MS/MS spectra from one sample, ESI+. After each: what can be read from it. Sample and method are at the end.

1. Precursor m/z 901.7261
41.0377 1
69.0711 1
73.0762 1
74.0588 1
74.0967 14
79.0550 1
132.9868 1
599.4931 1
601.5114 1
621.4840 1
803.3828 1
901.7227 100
Ion formula C57H98NaO6+; adduct and structure open. This ion alone may not settle the call.

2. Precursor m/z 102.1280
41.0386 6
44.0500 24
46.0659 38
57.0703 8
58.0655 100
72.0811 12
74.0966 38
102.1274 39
Likely Triethylamine, CCN(CC)CC (C6H15N, [M+H]+). Likely class: Organonitrogen compounds.
Structure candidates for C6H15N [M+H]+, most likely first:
Triethylamine, CCN(CC)CC 80%
something else 20%
Annotated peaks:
m/z 41.0386 C3H5+ loss of C3H11N
m/z 44.0500 C2H6N+ loss of C4H10
m/z 46.0659 C2H8N+ loss of C4H8
m/z 57.0703 C4H9+ loss of C2H7N
m/z 58.0655 C3H8N+ loss of C3H8
m/z 72.0811 C4H10N+ loss of C2H6
m/z 74.0966 C4H12N+ loss of C2H4
m/z 102.1274 precursor

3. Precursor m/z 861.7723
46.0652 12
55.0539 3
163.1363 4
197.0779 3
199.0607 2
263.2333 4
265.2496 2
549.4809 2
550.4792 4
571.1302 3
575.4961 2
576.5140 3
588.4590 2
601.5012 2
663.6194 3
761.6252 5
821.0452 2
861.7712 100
By mass alone: 55.0539 C4H7+, 46.0652 C2H8N+.

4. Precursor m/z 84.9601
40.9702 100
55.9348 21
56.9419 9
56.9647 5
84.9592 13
Likely inorganic or metal-containing ion.

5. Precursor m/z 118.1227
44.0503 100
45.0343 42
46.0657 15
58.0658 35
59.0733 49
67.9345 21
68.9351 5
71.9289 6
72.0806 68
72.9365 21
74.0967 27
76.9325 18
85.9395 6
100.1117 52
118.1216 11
[M+H]+ of C6H15NO; best candidate, uncertain: N,N-Diethylethanolamine, CCN(CC)CCO. This spectrum alone may not be enough to confirm it.
Structure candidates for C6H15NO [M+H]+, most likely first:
N,N-Diethylethanolamine, CCN(CC)CCO 55%
something else 45%
Annotated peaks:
m/z 44.0503 C2H6N+ loss of C4H10O
m/z 45.0343 C2H5O+ loss of C4H11N
m/z 46.0657 C2H8N+ loss of C4H8O
m/z 58.0658 C3H8N+ loss of C3H8O
m/z 72.0806 C4H10N+ loss of C2H6O
m/z 74.0967 C4H12N+ loss of C2H4O
m/z 100.1117 C6H14N+ loss of H2O
m/z 118.1216 precursor

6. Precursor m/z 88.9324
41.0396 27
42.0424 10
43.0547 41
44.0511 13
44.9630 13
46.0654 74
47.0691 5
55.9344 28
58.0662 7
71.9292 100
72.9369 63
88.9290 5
Likely iron adduct ion: FeHO2+.

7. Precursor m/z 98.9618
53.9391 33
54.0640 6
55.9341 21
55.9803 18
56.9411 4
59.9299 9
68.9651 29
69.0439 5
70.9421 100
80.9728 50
Likely inorganic or metal-containing ion.

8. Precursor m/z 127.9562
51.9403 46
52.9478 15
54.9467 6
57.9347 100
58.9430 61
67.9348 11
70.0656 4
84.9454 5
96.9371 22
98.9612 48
Likely inorganic or metal-containing ion.

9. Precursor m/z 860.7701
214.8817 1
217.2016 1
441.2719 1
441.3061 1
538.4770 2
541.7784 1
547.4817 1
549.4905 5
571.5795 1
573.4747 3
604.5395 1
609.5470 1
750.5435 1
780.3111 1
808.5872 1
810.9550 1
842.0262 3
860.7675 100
Ion formula probably C54H102NO6+.

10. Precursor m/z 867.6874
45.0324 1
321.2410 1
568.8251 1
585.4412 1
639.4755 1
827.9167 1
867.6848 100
Ion formula probably C53H96KO6+. This ion alone may not settle the call.

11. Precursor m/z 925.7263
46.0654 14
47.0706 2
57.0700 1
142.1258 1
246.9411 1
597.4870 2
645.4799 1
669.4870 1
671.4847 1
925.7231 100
By mass alone: 57.0700 C4H9+, 46.0654 C2H8N+.

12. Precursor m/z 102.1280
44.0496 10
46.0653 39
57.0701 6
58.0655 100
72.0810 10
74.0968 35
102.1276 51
Likely Triethylamine, CCN(CC)CC (C6H15N, [M+H]+). Likely class: Organonitrogen compounds.
Structure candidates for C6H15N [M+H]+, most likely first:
Triethylamine, CCN(CC)CC 80%
something else 20%
Annotated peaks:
m/z 44.0496 C2H6N+ loss of C4H10
m/z 46.0653 C2H8N+ loss of C4H8
m/z 57.0701 C4H9+ loss of C2H7N
m/z 58.0655 C3H8N+ loss of C3H8
m/z 72.0810 C4H10N+ loss of C2H6
m/z 74.0968 C4H12N+ loss of C2H4
m/z 102.1276 precursor

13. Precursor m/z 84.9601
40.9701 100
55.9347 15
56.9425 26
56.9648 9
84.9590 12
Likely inorganic or metal-containing ion.

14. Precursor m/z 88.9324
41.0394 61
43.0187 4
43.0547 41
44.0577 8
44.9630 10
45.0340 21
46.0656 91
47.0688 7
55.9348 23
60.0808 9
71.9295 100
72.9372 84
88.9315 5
Likely iron adduct ion: FeHO2+.

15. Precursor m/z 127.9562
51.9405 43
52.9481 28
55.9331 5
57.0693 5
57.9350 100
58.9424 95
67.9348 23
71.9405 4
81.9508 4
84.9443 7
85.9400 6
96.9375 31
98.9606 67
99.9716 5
Likely inorganic or metal-containing ion.

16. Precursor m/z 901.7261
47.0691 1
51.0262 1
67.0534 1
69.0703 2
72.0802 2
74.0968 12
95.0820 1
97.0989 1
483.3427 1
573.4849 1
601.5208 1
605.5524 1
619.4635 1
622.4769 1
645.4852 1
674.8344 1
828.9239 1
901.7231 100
By mass alone: 74.0968 C4H12N+, 72.0802 C4H10N+, 69.0703 C5H9+.

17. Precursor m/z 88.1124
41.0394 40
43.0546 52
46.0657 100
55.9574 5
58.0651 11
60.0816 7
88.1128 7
Likely formula C5H13N ([M+H]+, ion C5H14N+). Likely class: Organonitrogen compounds.
Structure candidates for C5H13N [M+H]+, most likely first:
N-ethylpropan-1-amine, CCCNCC 16%
N,N-dimethylpropan-1-amine, CCCN(C)C 8%
N-ethylpropan-2-amine, CCNC(C)C 4%
methanidyl-methyl-propan-2-ylazanium, [CH2-][NH+](C)C(C)C 3%
something else 69%
Annotated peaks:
m/z 41.0394 C3H5+ loss of C2H9N
m/z 43.0546 C3H7+ loss of C2H7N
m/z 46.0657 C2H8N+ loss of C3H6
m/z 58.0651 C3H8N+ loss of C2H6
m/z 60.0816 C3H10N+ loss of C2H4
m/z 88.1128 precursor

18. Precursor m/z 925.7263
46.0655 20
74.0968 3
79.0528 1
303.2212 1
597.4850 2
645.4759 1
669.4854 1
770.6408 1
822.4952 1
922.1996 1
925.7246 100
By mass alone: 74.0968 C4H12N+, 46.0655 C2H8N+.

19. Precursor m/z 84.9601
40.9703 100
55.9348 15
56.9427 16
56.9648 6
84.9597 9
Likely inorganic or metal-containing ion.

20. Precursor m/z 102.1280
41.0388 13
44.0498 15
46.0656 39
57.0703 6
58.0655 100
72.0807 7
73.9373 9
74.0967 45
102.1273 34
Likely Triethylamine, CCN(CC)CC (C6H15N, [M+H]+). Likely class: Organonitrogen compounds.
Structure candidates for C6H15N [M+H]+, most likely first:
Triethylamine, CCN(CC)CC 80%
something else 20%
Annotated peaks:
m/z 41.0388 C3H5+ loss of C3H11N
m/z 44.0498 C2H6N+ loss of C4H10
m/z 46.0656 C2H8N+ loss of C4H8
m/z 57.0703 C4H9+ loss of C2H7N
m/z 58.0655 C3H8N+ loss of C3H8
m/z 72.0807 C4H10N+ loss of C2H6
m/z 74.0967 C4H12N+ loss of C2H4
m/z 102.1273 precursor

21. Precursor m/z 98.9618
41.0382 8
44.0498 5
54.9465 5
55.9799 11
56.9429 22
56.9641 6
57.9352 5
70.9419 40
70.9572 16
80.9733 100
Likely inorganic or metal-containing ion.

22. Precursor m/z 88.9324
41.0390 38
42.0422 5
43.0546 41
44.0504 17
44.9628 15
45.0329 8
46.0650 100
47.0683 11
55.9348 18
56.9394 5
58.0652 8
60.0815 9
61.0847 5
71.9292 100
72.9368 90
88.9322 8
Likely iron adduct ion: FeHO2+.

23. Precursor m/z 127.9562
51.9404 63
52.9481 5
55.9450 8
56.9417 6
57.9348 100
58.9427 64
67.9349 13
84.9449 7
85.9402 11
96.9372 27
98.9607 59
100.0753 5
Likely inorganic or metal-containing ion.

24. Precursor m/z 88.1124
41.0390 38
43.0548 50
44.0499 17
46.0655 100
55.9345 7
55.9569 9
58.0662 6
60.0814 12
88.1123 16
Likely formula C5H13N ([M+H]+, ion C5H14N+). Likely class: Organonitrogen compounds.
Structure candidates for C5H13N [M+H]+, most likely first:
N-ethylpropan-1-amine, CCCNCC 16%
N,N-dimethylpropan-1-amine, CCCN(C)C 8%
N-ethylpropan-2-amine, CCNC(C)C 4%
methanidyl-methyl-propan-2-ylazanium, [CH2-][NH+](C)C(C)C 3%
something else 69%
Annotated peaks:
m/z 41.0390 C3H5+ loss of C2H9N
m/z 43.0548 C3H7+ loss of C2H7N
m/z 44.0499 C2H6N+ loss of C3H8
m/z 46.0655 C2H8N+ loss of C3H6
m/z 60.0814 C3H10N+ loss of C2H4
m/z 88.1123 precursor

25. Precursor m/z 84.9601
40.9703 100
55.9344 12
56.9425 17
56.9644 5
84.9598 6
Likely inorganic or metal-containing ion.

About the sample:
Species: Homo sapiens
Mass spectrometer: 6545 Q-TOF LC/MS
Sample: dose: 15 uL injection
Data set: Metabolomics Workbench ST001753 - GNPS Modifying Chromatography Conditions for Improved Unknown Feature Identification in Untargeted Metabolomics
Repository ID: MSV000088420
